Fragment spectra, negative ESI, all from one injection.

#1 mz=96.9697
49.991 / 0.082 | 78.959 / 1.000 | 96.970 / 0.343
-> Best ion formula, uncertain: CH2ClO3-. This scan alone may not settle the call. Retention 1014 s. Energy setting: 77.
Possible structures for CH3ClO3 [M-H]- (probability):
chloromethanetriol, OC(O)(O)Cl (23%)
other (77%)
Annotated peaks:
m/z 96.970 CH2ClO3- (precursor)
m/z 78.959 CClO2- (H2O lost)

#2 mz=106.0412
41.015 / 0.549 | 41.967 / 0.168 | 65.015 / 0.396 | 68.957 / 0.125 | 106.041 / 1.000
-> C5H4N3-; most likely C5H5N3 as [M-H]-. No structure assigned. Retention 1018 s. Energy setting: 77.
Annotated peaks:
m/z 106.041 C5H4N3- (precursor)
m/z 65.015 C3HN2- (C2H3N lost)

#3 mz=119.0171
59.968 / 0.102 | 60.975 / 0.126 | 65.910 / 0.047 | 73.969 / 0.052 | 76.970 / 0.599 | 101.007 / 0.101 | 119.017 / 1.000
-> Best ion formula, uncertain: C4H7O2S-. Class: Sulfonyls. Retention 1016 s. Energy setting: 77.
Annotated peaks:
m/z 119.017 C4H7O2S- (precursor)
m/z 101.007 C4H5OS- (H2O lost)
m/z 76.970 CHO2S- (C3H6 lost)
m/z 60.975 CHOS- (C3H6O lost)

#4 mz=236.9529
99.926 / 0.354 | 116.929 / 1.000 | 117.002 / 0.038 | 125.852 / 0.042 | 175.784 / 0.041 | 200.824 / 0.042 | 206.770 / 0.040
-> Reads as inorganic or metal-containing ion. Retention 1013 s. Energy setting: 77.

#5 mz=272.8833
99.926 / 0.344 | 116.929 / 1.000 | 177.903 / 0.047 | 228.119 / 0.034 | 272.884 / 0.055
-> Reads as inorganic or metal-containing ion. This scan alone may not settle the call. Retention 1019 s. Energy setting: 77.

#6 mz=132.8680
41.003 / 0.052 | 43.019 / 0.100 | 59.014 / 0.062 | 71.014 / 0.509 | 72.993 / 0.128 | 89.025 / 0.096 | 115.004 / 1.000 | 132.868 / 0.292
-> No confident formula. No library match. The spectrum may be mixed. Retention 1015 s. Energy setting: 77.

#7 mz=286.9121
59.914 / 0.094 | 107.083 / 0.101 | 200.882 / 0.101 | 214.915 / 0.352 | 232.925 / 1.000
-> Reads as inorganic or metal-containing ion. Retention 1015 s. Energy setting: 77.

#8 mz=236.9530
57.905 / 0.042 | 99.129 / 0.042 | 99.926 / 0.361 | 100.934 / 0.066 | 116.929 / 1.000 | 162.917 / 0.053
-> Reads as inorganic or metal-containing ion. This scan alone may not settle the call. Retention 1017 s. Energy setting: 77.

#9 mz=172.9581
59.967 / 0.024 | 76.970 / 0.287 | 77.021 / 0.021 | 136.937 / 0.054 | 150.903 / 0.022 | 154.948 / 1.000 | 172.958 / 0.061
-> Best ion formula, uncertain: C2H5O5S2-. This ion alone may not settle the call. Retention 1013 s. Energy setting: 77.
Annotated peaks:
m/z 172.958 C2H5O5S2- (precursor)
m/z 154.948 C2H3O4S2- (H2O lost)
m/z 136.937 C2HO3S2- (2 H2O lost)
m/z 76.970 CHO2S- (CH4O3S lost)

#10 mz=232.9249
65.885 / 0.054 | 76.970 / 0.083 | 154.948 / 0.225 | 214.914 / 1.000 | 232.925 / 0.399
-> Reads as inorganic or metal-containing ion. Retention 1016 s. Energy setting: 77.

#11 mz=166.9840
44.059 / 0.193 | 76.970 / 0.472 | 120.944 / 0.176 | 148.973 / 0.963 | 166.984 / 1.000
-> Reads as inorganic or metal-containing ion. Retention 1016 s. Energy setting: 77.

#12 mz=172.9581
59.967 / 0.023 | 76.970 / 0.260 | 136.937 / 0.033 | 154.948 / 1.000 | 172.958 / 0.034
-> Best ion formula, uncertain: C2H5O5S2-. This ion alone may not settle the call. Retention 1016 s. Energy setting: 77.
Annotated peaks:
m/z 172.958 C2H5O5S2- (precursor)
m/z 154.948 C2H3O4S2- (H2O lost)
m/z 76.970 CHO2S- (CH4O3S lost)

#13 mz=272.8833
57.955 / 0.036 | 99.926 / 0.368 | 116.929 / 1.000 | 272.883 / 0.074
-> Reads as inorganic or metal-containing ion. This scan alone may not settle the call. Retention 1015 s. Energy setting: 77.

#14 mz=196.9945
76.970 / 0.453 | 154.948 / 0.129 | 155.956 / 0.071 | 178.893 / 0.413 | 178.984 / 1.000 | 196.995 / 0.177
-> Reads as inorganic or metal-containing ion. Retention 1016 s. Energy setting: 77.

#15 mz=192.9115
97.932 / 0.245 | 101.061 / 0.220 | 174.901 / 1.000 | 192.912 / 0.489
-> Reads as inorganic or metal-containing ion. This scan alone may not settle the call. Retention 1015 s. Energy setting: 77.

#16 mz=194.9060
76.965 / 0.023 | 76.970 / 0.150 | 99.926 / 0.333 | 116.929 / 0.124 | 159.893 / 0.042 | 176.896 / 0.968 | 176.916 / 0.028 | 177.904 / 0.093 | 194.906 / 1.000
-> Reads as inorganic or metal-containing ion. Retention 1016 s. Energy setting: 77.

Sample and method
Mass spectrometer: Thermo Orbitrap Exploris 240
Run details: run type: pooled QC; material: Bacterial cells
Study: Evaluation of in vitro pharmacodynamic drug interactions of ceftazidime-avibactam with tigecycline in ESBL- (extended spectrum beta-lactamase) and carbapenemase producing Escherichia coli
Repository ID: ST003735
